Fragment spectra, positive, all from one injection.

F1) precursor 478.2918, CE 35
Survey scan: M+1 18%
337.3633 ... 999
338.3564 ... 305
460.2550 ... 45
Tentative composition C23H45NO7P+. This scan alone may not settle the call. Some main peaks are unassigned, so the spectrum may be mixed. Eluted at 4681 s.

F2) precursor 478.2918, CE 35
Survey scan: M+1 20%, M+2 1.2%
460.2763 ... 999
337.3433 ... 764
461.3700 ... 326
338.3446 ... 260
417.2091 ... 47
Tentative composition C23H45NO7P+. This scan alone may not settle the call. Eluted at 4775 s.

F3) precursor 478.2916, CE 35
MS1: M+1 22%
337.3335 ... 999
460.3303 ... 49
A weak lead: LPE 18:2, C23H44NO7P, [M+H]+. This scan alone may not settle the call. Eluted at 4675 s.

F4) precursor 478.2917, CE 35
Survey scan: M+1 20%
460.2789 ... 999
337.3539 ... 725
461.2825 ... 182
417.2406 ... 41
Tentative composition C23H45NO7P+. This scan alone may not settle the call. Eluted at 4777 s.

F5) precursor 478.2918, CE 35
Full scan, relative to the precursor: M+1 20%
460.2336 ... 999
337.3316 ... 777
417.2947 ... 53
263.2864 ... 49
Tentative composition C23H45NO7P+. This scan alone may not settle the call. Some main peaks are unassigned, so the spectrum may be mixed. Eluted at 4773 s.

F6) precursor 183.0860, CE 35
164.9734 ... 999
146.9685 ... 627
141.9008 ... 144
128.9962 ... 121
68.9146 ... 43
Tentative composition C6H15O6+. This scan alone may not settle the call. Some main peaks are unassigned, so the spectrum may be mixed. Eluted at 4664 s.

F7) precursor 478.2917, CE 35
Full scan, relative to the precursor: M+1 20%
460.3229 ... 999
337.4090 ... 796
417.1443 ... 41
Tentative composition C23H45NO7P+. This scan alone may not settle the call. Some main peaks are unassigned, so the spectrum may be mixed. Eluted at 4776 s.

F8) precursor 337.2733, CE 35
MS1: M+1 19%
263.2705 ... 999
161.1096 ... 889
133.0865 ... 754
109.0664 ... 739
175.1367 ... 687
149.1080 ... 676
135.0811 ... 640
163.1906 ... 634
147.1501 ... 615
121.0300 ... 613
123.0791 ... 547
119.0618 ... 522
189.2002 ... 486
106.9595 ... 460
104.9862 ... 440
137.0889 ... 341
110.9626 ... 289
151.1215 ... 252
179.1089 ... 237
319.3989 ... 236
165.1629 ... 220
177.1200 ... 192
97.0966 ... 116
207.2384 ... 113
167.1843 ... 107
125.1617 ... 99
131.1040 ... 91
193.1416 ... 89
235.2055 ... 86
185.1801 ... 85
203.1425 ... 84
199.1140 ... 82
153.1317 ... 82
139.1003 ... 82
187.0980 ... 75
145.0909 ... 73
Fragments with one fitting formula: 135.0811 C9H11O+, 133.0865 C6H13O3+. Often a marker: 133.0865 (polyethylene glycol unit); isomers are possible. Formula: undetermined. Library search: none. Eluted at 4693 s.

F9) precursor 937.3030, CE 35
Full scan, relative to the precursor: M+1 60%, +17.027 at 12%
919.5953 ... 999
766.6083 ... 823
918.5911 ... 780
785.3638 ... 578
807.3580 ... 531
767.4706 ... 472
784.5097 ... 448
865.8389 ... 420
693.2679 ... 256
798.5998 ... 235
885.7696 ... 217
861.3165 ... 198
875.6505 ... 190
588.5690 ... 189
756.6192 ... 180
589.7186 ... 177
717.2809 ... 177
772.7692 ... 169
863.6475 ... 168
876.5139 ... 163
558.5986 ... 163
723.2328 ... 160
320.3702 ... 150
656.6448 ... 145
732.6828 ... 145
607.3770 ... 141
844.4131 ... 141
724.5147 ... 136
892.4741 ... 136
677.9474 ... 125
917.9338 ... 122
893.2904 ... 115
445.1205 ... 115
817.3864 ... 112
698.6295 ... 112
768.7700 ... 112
Tentative composition C36H57O28+. Some main peaks are unassigned, so the spectrum may be mixed. Eluted at 4733 s.

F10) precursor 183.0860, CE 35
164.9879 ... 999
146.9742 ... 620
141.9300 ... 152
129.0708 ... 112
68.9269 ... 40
Tentative composition C6H15O6+. This scan alone may not settle the call. Some main peaks are unassigned, so the spectrum may be mixed. Eluted at 4665 s.

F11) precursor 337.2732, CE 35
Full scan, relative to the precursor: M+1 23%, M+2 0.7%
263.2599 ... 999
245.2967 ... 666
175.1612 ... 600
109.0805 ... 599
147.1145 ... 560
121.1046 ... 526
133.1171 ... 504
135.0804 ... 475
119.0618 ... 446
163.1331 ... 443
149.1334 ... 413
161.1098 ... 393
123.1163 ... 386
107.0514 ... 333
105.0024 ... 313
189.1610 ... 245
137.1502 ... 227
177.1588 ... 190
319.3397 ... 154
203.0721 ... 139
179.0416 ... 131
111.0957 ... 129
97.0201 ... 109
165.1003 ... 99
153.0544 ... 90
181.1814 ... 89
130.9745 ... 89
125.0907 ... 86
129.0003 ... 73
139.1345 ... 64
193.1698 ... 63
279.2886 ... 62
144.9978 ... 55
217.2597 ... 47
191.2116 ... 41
Tentative composition C21H37O3+. Some main peaks are unassigned, so the spectrum may be mixed. Eluted at 4692 s.

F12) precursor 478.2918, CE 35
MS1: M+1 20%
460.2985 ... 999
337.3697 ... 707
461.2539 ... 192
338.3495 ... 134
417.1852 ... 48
Tentative composition C23H45NO7P+. This scan alone may not settle the call. Some main peaks are unassigned, so the spectrum may be mixed. Eluted at 4774 s.

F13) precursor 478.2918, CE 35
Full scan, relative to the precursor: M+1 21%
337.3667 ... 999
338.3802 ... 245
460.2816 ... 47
Tentative composition C23H45NO7P+. This scan alone may not settle the call. Some main peaks are unassigned, so the spectrum may be mixed. Eluted at 4682 s.

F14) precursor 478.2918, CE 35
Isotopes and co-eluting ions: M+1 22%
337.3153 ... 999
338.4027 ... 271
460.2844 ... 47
Tentative composition C23H45NO7P+. This scan alone may not settle the call. Some main peaks are unassigned, so the spectrum may be mixed. Eluted at 4679 s.

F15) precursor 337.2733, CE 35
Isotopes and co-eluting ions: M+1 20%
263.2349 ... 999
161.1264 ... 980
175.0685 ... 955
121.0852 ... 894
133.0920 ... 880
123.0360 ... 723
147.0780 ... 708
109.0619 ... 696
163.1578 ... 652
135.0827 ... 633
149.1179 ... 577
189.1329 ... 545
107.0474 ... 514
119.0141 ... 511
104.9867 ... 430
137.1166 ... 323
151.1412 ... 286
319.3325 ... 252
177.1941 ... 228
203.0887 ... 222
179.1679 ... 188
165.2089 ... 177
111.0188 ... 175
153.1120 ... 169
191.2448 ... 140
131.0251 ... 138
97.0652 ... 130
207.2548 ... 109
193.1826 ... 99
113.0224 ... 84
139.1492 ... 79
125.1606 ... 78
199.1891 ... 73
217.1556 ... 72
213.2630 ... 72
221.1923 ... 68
Tentative composition C21H37O3+. Some main peaks are unassigned, so the spectrum may be mixed. Eluted at 4690 s.

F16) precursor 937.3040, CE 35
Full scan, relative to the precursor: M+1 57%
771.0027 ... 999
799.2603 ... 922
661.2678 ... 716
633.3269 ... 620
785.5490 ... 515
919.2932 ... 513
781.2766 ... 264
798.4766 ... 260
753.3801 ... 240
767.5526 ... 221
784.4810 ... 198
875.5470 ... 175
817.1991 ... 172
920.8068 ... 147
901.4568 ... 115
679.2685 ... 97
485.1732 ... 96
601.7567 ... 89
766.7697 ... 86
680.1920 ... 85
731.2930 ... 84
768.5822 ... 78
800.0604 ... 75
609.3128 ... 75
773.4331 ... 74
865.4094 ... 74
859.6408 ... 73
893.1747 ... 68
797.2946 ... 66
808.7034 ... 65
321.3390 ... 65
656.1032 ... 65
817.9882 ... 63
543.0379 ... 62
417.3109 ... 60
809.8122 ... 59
Tentative composition C36H57O28+. Some main peaks are unassigned, so the spectrum may be mixed. Eluted at 4714 s.

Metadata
Listed for the study as a whole: Petroselinum crispum, blank sample
MS platform: LTQ-FT (Thermo Fisher Scientific)
Sample metadata: organism: Petroselinum crispum; treatment: cultivation shelf grown, 34S labeled; tissue: root; cultivar: Paramount
Title: LC-MS analysis of parsley
